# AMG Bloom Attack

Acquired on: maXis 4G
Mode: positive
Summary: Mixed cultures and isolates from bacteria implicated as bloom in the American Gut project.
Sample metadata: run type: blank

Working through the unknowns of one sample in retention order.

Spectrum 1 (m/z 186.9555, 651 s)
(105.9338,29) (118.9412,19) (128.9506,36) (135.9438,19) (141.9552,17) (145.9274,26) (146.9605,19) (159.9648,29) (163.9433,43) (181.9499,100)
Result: Tentative composition C4H5Cl2O4+. A better scan would help confirm this. Some main peaks are unassigned, so the spectrum may be mixed.

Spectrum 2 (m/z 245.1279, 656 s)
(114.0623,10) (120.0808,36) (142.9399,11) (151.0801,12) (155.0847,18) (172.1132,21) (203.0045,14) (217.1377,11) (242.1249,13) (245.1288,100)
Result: The ion is C14H17N2O2+. A better scan would help confirm this.

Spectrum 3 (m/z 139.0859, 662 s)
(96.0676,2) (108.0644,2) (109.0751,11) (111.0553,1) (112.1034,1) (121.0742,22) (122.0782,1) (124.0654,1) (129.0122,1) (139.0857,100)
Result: C7H11N2O+; most likely C7H10N2O as [M+H]+. No structure assigned. A better scan would help confirm this. Estimated probability 0.92.
Possible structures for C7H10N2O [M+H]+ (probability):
- 2-(3-methylpyrazin-2-yl)ethanol, Cc1nccnc1CCO, p=14%
- not listed, p=86%
Peak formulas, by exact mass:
- 139.0857: C7H11N2O+ precursor
- 121.0742: C7H9N2+ (loss of H2O)
- 111.0553: C5H7N2O+ (loss of C2H4)
- 109.0751: C6H9N2+ (loss of CH2O)

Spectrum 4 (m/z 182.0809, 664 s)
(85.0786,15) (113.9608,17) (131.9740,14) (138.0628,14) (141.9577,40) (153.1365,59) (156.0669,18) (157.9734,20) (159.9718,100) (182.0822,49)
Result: Tentative composition C9H12NO3+. A better scan would help confirm this. Some main peaks are unassigned, so the spectrum may be mixed.

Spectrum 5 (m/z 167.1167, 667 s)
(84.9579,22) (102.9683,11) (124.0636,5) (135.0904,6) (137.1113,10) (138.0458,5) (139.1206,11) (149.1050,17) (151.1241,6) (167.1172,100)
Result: Tentative composition C9H15N2O+. A better scan would help confirm this.

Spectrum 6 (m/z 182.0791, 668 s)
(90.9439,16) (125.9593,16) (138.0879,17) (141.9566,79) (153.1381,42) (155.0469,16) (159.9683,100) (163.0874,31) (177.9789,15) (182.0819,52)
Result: Neutral losses: CO2 to 138.0879. No confident formula. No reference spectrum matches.

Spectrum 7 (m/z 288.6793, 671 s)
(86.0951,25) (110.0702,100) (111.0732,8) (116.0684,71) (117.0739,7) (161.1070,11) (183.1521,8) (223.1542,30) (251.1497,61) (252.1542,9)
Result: Fragments with one fitting formula: 86.0951 C5H12N+. No confident formula. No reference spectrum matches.

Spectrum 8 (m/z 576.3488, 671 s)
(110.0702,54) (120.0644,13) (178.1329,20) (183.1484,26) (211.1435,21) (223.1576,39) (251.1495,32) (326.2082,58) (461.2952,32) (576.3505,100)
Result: C28H46N7O6+; most likely C28H45N7O6 as [M+H]+. No structure assigned. A better scan would help confirm this. Estimated probability 0.93.
Possible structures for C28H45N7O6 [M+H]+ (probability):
- CC(C)CC(NC(=O)C1CCCN1C(=O)C(CC(C)C)NC(=O)C(N)Cc1cnc[nH]1)C(=O)N1CCCC1C(=O)O, p=30%
- CCC(C)C(NC(=O)C1CCCN1C(=O)C(NC(=O)C(N)Cc1cnc[nH]1)C(C)CC)C(=O)N1CCCC1C(=O)O (in silico), p=3%
- CCC(C)C(NC(=O)C(N)Cc1cnc[nH]1)C(=O)N1CCCC1C(=O)NC(CC(C)C)C(=O)N1CCCC1C(=O)O (in silico), p=3%
- not listed, p=64%
Peak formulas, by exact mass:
- 576.3505: C28H46N7O6+ precursor
- 211.1435: C11H19N2O2+
- 183.1484: C10H19N2O+
- 178.1329: C10H16N3+
- 120.0644: C4H10NO3+
- 110.0702: C5H8N3+

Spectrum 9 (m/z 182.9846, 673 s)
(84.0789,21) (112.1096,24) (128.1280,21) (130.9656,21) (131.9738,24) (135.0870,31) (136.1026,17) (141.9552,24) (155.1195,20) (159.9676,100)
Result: Reads as inorganic or metal-containing ion. A better scan would help confirm this. Estimated probability 0.78.

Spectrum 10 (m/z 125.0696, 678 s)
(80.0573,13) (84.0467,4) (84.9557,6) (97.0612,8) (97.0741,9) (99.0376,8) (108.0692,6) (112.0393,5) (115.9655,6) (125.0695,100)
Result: Tentative composition C6H9N2O+. A better scan would help confirm this.

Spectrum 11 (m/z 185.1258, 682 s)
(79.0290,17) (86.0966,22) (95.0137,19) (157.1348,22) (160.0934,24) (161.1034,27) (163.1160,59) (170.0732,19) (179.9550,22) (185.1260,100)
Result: Fragments with one fitting formula: 86.0966 C5H12N+. No confident formula. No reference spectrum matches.

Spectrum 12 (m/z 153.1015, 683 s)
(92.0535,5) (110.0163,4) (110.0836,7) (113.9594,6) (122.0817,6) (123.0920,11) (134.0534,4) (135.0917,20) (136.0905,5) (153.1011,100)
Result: C8H13N2O+; most likely C8H12N2O as [M+H]+. No structure assigned. A better scan would help confirm this. Estimated probability 0.90.
Possible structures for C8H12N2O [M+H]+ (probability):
- 2-(3,6-dimethylpyrazin-2-yl)ethanol, Cc1cnc(C)c(CCO)n1, p=30%
- 2-(5,6-dimethylpyrazin-2-yl)ethanol, Cc1ncc(CCO)nc1C, p=6%
- Cc1cnc(CCO)c(C)n1 (in silico), p=5%
- not listed, p=59%
Peak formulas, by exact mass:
- 153.1011: C8H13N2O+ precursor
- 135.0917: C8H11N2+ (loss of H2O)
- 123.0920: C7H11N2+ (loss of CH2O)

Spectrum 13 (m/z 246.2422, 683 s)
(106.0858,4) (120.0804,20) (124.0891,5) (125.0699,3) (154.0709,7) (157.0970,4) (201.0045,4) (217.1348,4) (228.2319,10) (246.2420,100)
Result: The ion is C14H32NO2+. A better scan would help confirm this.

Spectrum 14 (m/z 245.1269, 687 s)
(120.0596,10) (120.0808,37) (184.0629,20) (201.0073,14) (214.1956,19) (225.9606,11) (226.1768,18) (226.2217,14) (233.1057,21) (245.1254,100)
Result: The ion is C14H17N2O2+. A better scan would help confirm this.

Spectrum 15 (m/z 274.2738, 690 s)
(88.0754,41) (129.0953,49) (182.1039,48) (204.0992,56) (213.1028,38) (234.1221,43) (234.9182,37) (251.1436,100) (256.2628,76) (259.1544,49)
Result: Neutral losses: H2O to 256.2628. Fragments with one fitting formula: 88.0754 C4H10NO+. No confident formula. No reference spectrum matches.

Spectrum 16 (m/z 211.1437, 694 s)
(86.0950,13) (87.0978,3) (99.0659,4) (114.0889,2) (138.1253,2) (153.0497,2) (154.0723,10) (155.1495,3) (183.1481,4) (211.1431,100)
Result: Tentative composition C11H19N2O2+. Likely class: Carboxylic acids and derivatives. Estimated probability 0.76.
Possible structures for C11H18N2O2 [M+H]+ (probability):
- Cyclo(proline-leucine), CC(C)CC1NC(=O)C2CCCN2C1=O, p=39%
- CCCCC1NC(=O)C2CCCN2C1=O, p=6%
- not listed, p=55%
Peak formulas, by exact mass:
- 211.1431: C11H19N2O2+ precursor
- 183.1481: C10H19N2O+ (loss of CO)
- 138.1253: C9H16N+ (loss of C2H3NO2)
- 86.0950: C5H12N+

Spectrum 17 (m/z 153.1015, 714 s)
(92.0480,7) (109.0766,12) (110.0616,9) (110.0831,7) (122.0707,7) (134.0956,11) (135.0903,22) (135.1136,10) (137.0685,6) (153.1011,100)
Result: C8H13N2O+; most likely C8H12N2O as [M+H]+. No structure assigned. A better scan would help confirm this. Estimated probability 0.86.
Possible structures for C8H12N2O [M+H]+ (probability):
- 2-(3,6-dimethylpyrazin-2-yl)ethanol, Cc1cnc(C)c(CCO)n1, p=28%
- 2-(5,6-dimethylpyrazin-2-yl)ethanol, Cc1ncc(CCO)nc1C, p=6%
- Cc1cnc(CCO)c(C)n1 (in silico), p=5%
- not listed, p=61%
Peak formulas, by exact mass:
- 153.1011: C8H13N2O+ precursor
- 137.0685: C7H9N2O+ (loss of CH4)
- 135.0903: C8H11N2+ (loss of H2O)
- 109.0766: C6H9N2+ (loss of C2H4O)
- 92.0480: C6H6N+ (loss of C2H7NO)

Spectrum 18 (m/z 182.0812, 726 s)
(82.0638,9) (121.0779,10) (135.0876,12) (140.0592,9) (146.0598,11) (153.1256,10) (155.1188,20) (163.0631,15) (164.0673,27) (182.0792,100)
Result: Tentative composition C9H12NO3+.

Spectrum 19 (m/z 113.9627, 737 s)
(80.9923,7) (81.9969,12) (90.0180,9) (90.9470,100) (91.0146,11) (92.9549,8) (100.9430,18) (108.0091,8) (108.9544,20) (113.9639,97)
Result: Likely iron adduct ion: FeC2H4NO+. A better scan would help confirm this. Estimated probability 0.89.

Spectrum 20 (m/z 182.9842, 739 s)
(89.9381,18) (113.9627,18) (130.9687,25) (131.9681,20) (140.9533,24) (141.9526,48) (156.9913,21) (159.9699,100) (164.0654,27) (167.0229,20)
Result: Reads as inorganic or metal-containing ion. A better scan would help confirm this. Estimated probability 0.78.

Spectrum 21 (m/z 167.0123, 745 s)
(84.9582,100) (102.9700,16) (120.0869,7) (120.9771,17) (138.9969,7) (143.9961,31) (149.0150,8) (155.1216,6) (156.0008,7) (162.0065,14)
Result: Reads as inorganic or metal-containing ion. Estimated probability 0.80.

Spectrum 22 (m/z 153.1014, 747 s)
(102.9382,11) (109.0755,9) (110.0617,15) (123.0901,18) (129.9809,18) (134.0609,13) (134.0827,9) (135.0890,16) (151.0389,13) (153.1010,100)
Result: Tentative composition C8H13N2O+. A better scan would help confirm this.

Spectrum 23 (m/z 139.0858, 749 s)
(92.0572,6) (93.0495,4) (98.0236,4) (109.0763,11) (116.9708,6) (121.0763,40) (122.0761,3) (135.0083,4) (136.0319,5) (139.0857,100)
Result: C7H11N2O+; most likely C7H10N2O as [M+H]+. No structure assigned. A better scan would help confirm this. Estimated probability 0.88.
Peak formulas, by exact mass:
- 139.0857: C7H11N2O+ precursor
- 121.0763: C7H9N2+ (loss of H2O)
- 109.0763: C6H9N2+ (loss of CH2O)

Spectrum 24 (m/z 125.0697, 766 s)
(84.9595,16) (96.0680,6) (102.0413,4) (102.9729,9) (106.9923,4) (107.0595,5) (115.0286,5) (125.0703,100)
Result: Tentative composition C6H9N2O+. A better scan would help confirm this.

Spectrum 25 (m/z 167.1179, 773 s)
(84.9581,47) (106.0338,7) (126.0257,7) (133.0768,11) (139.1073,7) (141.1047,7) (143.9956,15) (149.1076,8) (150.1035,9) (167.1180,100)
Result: Tentative composition C9H15N2O+. A better scan would help confirm this.

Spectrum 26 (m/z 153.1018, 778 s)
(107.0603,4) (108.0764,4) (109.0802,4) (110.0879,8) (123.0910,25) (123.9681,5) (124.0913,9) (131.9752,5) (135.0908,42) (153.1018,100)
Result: C8H13N2O+; most likely C8H12N2O as [M+H]+. No structure assigned. A better scan would help confirm this. Estimated probability 0.89.
Possible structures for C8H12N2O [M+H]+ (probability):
- CCc1cncc(CCO)n1 (in silico), p=6%
- Cc1cnc(CCO)c(C)n1 (in silico), p=5%
- CCc1cnc(CCO)cn1 (in silico), p=4%
- not listed, p=85%
Peak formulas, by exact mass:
- 153.1018: C8H13N2O+ precursor
- 135.0908: C8H11N2+ (loss of H2O)
- 123.0910: C7H11N2+ (loss of CH2O)
- 107.0603: C6H7N2+ (loss of C2H6O)
